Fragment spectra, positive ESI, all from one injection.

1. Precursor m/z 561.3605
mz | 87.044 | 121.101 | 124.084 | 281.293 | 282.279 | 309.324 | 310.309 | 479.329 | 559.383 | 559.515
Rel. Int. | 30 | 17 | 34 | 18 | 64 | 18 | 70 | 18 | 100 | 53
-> Fragments with one fitting formula: 121.101 C9H13+, 87.044 C4H7O2+. Eluted at 557 s.

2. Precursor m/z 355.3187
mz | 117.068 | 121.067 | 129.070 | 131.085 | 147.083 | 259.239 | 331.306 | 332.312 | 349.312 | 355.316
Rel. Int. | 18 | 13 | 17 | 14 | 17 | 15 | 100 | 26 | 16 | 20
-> Fragments with one fitting formula: 131.085 C10H11+, 129.070 C10H9+. Eluted at 470 s.

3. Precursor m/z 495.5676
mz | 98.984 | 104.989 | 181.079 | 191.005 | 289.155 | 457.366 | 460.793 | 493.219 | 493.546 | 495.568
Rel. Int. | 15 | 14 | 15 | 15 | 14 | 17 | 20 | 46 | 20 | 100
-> No confident match or formula. Eluted at 626 s.

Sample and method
Sample origin: Homo sapiens
Instrument: maXis impact HD
Study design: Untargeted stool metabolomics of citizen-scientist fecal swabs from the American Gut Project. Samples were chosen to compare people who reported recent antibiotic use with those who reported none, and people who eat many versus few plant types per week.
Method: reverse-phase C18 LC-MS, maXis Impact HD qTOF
Extract: 90% ethanol-water
Material: stool (fecal swab)
Study: American Gut Phase 1 - Metabolomics
Accession: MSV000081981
